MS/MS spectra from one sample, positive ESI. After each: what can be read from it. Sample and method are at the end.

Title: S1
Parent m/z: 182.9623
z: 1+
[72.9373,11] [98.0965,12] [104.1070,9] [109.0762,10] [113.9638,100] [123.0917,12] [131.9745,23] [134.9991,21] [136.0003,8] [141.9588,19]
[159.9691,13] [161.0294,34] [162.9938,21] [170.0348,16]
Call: Not annotated. Elutes at 0.2 min.

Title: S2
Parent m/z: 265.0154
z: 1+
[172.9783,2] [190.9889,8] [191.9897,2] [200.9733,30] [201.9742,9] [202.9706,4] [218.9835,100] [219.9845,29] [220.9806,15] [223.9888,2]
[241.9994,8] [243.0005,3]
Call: Likely inorganic or metal-containing ion. Elutes at 0.2 min.

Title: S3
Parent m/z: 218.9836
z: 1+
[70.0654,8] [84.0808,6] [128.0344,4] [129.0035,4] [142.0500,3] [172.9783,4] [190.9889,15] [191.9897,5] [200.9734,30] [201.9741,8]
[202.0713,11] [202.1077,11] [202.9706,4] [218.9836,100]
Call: Tentative composition C7H4N2NaO3S+. The call may need more than this one scan. Elutes at 0.2 min.

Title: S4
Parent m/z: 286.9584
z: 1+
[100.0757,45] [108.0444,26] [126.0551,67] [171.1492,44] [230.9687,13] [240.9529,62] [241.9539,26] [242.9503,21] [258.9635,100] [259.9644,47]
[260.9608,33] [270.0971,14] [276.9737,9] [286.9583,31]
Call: Likely inorganic or metal-containing ion. Elutes at 0.2 min.

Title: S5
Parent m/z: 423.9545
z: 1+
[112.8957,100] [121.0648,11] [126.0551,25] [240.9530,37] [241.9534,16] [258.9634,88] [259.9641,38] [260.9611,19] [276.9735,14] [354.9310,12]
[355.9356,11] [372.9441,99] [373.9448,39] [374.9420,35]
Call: Likely inorganic or metal-containing ion. Elutes at 0.2 min.

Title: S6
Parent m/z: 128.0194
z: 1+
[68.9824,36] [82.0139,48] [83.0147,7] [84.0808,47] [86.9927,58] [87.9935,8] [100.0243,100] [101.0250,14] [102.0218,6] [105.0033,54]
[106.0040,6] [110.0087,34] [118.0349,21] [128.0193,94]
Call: Likely magnesium adduct ion: MgC3H6NO3+. Elutes at 0.3 min.

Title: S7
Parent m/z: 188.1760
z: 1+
[72.0810,100](C4H10N+) [84.0808,34](C5H10N+) [100.0756,80](C5H10NO+) [114.0914,12](C6H12NO+) [117.1023,12](C5H13N2O+) [126.0915,39] [129.1023,19](C6H13N2O+) [130.0501,14] [130.0864,12] [166.0019,51]
[171.1491,42](C9H19N2O+) [184.0126,96] [185.0134,9] [188.1759,38](C9H22N3O+ (precursor))
Call: Tentatively N1-Acetylspermidine, CC(=O)NCCCNCCCCN (C9H21N3O, [M+H]+). Elutes at 0.3 min.
Possible structures for C9H21N3O [M+H]+ (probability): 63% N1-Acetylspermidine, CC(=O)NCCCNCCCCN | 5% N8-Acetylspermidine, CC(=O)NCCCCNCCCN | 32% something else

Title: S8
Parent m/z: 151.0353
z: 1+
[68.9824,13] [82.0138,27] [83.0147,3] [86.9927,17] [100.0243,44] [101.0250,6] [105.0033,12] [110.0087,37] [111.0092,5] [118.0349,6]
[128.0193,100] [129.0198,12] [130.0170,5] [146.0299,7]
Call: Likely magnesium adduct ion: MgC5H7N2O2+. Elutes at 0.3 min.

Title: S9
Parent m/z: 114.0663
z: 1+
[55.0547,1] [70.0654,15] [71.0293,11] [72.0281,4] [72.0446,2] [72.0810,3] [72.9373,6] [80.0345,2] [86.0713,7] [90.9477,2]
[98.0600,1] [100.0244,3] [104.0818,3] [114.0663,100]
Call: Tentative composition C4H8N3O+. Elutes at 0.3 min.

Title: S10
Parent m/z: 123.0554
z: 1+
[79.0180,3](C5H3O+) [79.0544,2] [80.0345,2] [80.0496,8](C5H6N+) [81.0448,28](C4H5N2+) [82.0139,6] [95.0603,16](C5H7N2+) [96.0443,20](C5H6NO+) [100.0243,26] [101.0250,3]
[107.0731,3] [118.0350,5] [119.0190,2] [123.0554,100](C6H7N2O+ (precursor))
Call: C6H7N2O+; most likely C6H6N2O as [M+H]+. No structure assigned. Elutes at 0.3 min.
Possible structures (probability): 39% 2-Acetylpyrazine, CC(=O)c1cnccn1 as [M+H]+ | 7% imidazole propionate, O=C(O)CCc1c[nH]cn1 as [M+H-H2O]+ | 54% something else

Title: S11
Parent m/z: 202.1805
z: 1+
[62.0604,14](C2H8NO+) [72.0810,6](C4H10N+) [84.0444,12](C4H6NO+) [84.0808,9](C5H10N+) [100.0757,17](C5H10NO+) [102.0913,47](C5H12NO+) [114.0550,7] [114.0914,7](C6H12NO+) [126.0551,7] [129.1023,8]
[130.0501,10] [142.0500,10] [186.0763,31] [202.1805,100](C11H24NO2+ (precursor))
Call: Tentatively 4-Hydroxy-1-(2-hydroxyethyl)-2,2,6,6-tetramethylpiperidine, CC1(C)CC(O)CC(C)(C)N1CCO or a related isomer (C11H23NO2, [M+H]+). Elutes at 0.3 min.
Possible structures for C11H23NO2 [M+H]+ (probability): 42% 4-Hydroxy-1-(2-hydroxyethyl)-2,2,6,6-tetramethylpiperidine, CC1(C)CC(O)CC(C)(C)N1CCO | 5% 1-(2-hydroxyethyl)-2,2,5,5-tetramethylpiperidin-4-ol, CC1(C)CN(CCO)C(C)(C)CC1O | 5% 1-hydroxy-2,2,6-trimethyl-6-propylpiperidin-4-ol, CCCC1(C)CC(O)CC(C)(C)N1O | 48% something else

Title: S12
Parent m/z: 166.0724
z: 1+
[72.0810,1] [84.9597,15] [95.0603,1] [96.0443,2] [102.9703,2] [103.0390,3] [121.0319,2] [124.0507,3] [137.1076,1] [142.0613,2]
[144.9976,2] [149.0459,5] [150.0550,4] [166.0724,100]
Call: C6H8N5O+; most likely C6H7N5O as [M+H]+. No structure assigned. Elutes at 0.3 min.

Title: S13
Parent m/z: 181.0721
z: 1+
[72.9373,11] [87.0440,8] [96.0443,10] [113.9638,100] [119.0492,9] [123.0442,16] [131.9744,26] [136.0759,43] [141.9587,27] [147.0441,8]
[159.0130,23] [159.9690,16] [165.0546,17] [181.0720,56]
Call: Ion formula C7H9N4O2+; adduct and structure open. Some main peaks are unassigned, so the spectrum may be mixed. Elutes at 0.3 min.

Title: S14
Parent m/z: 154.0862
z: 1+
[72.9373,9] [95.0603,11] [96.0443,9](C5H6NO+) [108.0444,7](C6H6NO+) [110.0602,13](C6H8NO+) [110.0713,34] [113.9638,21] [126.0551,96](C6H8NO2+) [127.0584,8] [131.9744,6]
[136.0759,28](C8H10NO+) [137.0713,8] [138.0553,6](C7H8NO2+) [154.0863,100](C8H12NO2+ (precursor))
Call: Tentative composition C8H12NO2+. Elutes at 0.3 min.

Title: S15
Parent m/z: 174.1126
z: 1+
[70.0654,23](C4H8N+) [72.0810,13](C4H10N+) [82.0652,14](C5H8N+) [84.0445,63](C4H6NO+) [114.0914,12](C6H12NO+) [116.0707,17](C5H10NO2+) [128.0708,42](C6H10NO2+) [128.1072,27](C7H14NO+) [130.0865,23](C6H12NO2+) [130.1229,17](C7H16NO+)
[156.0656,100] [156.1020,12](C8H14NO2+) [158.0812,13](C7H12NO3+) [174.1127,26](C8H16NO3+ (precursor))
Call: C8H16NO3+; most likely C8H15NO3 as [M+H]+. No structure assigned. Elutes at 0.3 min.

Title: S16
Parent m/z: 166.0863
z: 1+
[70.0654,2](C4H8N+) [84.9597,6] [95.0490,1](C6H7O+) [96.0443,2](C5H6NO+) [108.0443,3](C6H6NO+) [119.0492,2](C8H7O+) [123.0441,4](C7H7O2+) [124.0510,2](C7H8O2+•) [144.9975,1] [149.0458,2]
[150.0549,3](C8H8NO2+) [150.0914,5] [151.0628,2](C8H9NO2+•) [166.0862,100](C9H12NO2+ (precursor))
Call: C9H12NO2+; most likely C9H11NO2 as [M+H]+. No structure assigned. Elutes at 0.3 min.
Possible structures for C9H11NO2 [M+H]+ (probability): 46% 4-(Dimethylamino)benzoic acid, CN(C)c1ccc(C(=O)O)cc1 | 54% something else

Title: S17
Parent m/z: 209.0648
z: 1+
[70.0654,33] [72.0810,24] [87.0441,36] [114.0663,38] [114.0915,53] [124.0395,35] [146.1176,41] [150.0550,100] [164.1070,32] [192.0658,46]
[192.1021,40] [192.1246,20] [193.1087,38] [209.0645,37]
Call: Tentative composition C6H10N4NaO3+. This ion alone may not settle the call. Elutes at 0.4 min.

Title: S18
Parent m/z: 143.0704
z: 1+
[69.0701,49](C5H9+) [72.0810,9] [79.0543,100](C6H7+) [80.0577,7] [81.0700,32](C6H9+) [84.9597,22] [86.0600,8] [86.0965,8] [97.0648,93](C6H9O+) [98.0964,15]
[107.0492,13](C7H7O+) [125.0599,47](C7H9O2+) [128.1071,13] [143.0704,36](C7H11O3+ (precursor))
Call: C7H11O3+; most likely C7H10O3 as [M+H]+. No structure assigned. Elutes at 0.4 min.

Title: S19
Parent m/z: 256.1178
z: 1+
[70.0654,17](C4H8N+) [81.0336,12](C5H5O+) [84.0808,57](C5H10N+) [85.0761,14] [113.9639,12] [126.0221,33] [126.0551,13](C6H8NO2+) [154.1227,13](C9H16NO+) [211.1444,20] [215.0003,14]
[233.0105,12] [238.1068,17](C12H16NO4+) [239.1388,13] [256.1177,100](C12H18NO5+ (precursor))
Call: Tentative composition C12H18NO5+. Elutes at 0.4 min.

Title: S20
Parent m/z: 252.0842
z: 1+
[81.0336,5](C5H5O+) [84.0809,3](C5H10N+) [113.0209,8](C3H6NaO3+) [122.0603,3](C7H8NO+) [123.0290,3](C3H7O5+) [136.0621,14] [136.0759,8](C8H10NO+) [193.0973,3] [195.1130,8] [204.0643,4]
[234.0750,4] [235.1075,3] [236.0906,3] [252.0842,100](C10H15NNaO5+ (precursor))
Call: Ion formula C10H15NNaO5+; adduct and structure open. This ion alone may not settle the call. Elutes at 0.4 min.

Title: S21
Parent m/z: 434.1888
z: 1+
[70.0654,12](C4H8N+) [72.0810,30](C4H10N+) [112.0394,7](C5H6NO2+) [112.1121,8](C7H14N+) [127.0868,24](C6H11N2O+) [169.0972,58](C8H13N2O2+) [183.1132,6](C9H15N2O2+) [201.0696,38] [240.1707,6](C12H22N3O2+) [257.1972,7](C12H25N4O2+)
[306.1304,6](C12H24N3O2S2+) [323.1570,16](C12H27N4O2S2+) [416.1784,6](C17H30N5O3S2+) [434.1889,100](C17H32N5O4S2+ (precursor))
Call: C17H32N5O4S2+; most likely C17H31N5O4S2 as [M+H]+. No structure assigned. Elutes at 0.4 min.

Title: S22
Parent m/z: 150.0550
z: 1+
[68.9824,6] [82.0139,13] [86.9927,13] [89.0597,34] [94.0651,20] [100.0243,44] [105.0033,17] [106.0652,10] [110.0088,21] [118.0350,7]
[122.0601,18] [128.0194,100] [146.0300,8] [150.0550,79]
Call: Tentative composition C8H8NO2+. Some main peaks are unassigned, so the spectrum may be mixed. Elutes at 0.4 min.

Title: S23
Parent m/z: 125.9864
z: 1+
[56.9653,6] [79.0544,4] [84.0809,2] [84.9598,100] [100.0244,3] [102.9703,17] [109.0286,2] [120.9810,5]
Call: Likely calcium adduct ion: CaC3H4NO2+. Elutes at 0.4 min.

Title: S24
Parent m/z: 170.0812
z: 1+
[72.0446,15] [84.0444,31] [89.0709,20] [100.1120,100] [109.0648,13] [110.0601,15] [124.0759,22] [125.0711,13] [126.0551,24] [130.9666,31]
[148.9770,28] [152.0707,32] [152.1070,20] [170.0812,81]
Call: Ion formula C8H12NO3+; adduct and structure open. Elutes at 0.4 min.

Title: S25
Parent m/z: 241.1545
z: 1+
[58.0655,5](C3H8N+) [70.0653,5](C4H8N+) [84.0807,7](C5H10N+) [85.0649,5](C5H9O+) [98.0963,5](C6H12N+) [99.0439,5](C5H7O2+) [128.1070,5](C7H14NO+) [195.1129,4](C10H15N2O2+) [210.0878,9] [211.1075,5](C10H15N2O3+)
[224.0912,6] [225.1235,5](C11H17N2O3+) [225.1600,5] [241.1544,100](C12H21N2O3+ (precursor))
Call: Tentative composition C12H21N2O3+. Elutes at 0.4 min.

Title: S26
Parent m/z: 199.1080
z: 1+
[70.0654,10](C4H8N+) [84.0808,10](C5H10N+) [128.9509,30] [131.9743,13] [133.0763,10](C8H9N2+) [146.9614,11] [151.0865,15](C8H11N2O+) [158.9613,10] [163.0865,81](C9H11N2O+) [164.0900,10]
[171.0877,17] [181.0972,85](C9H13N2O2+) [182.0816,11](C9H12NO3+) [199.1080,100](C9H15N2O3+ (precursor))
Call: C9H15N2O3+; most likely C9H14N2O3 as [M+H]+. No structure assigned. Elutes at 0.4 min.
Possible structures for C9H14N2O3 [M+H]+ (probability): 8% 2-Methyl-3-(2',3',4'-trihydroxybutyl)pyrazine, Cc1nccnc1CC(O)C(O)CO | 4% 4-(6-methylpyrazin-2-yl)butane-1,2,3-triol, Cc1cncc(CC(O)C(O)CO)n1 | 88% something else

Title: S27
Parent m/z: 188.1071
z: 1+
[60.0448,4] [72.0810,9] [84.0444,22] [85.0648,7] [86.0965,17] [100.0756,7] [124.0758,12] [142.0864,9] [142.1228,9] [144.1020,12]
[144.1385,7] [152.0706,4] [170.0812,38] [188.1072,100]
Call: By mass alone: 84.0444 C4H6NO+. Possible markers: 84.0444 (glutamate or glutamine fragment). Elutes at 0.4 min.

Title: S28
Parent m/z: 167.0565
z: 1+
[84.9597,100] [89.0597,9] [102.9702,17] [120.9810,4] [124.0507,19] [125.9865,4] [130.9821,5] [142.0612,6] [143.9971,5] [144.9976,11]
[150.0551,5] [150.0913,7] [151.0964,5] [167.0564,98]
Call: C6H7N4O2+; most likely C6H6N4O2 as [M+H]+. No structure assigned. Elutes at 0.4 min.

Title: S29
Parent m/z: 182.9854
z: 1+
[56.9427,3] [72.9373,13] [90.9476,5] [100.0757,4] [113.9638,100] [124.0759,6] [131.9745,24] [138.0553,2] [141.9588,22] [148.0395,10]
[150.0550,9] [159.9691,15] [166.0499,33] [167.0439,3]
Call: Likely inorganic or metal-containing ion. Elutes at 0.4 min.

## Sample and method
Organism or sample type: Homo sapiens
Mass spectrometer: Q Exactive
Preparation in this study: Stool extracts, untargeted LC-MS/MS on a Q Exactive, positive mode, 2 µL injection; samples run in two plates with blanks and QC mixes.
Clinical group: schizophrenia
Method: positive mode, Q Exactive
Material: stool
Study: Schizophrenia and aging study
Tags: Metabolomics, Stool, LC/MS
Accession: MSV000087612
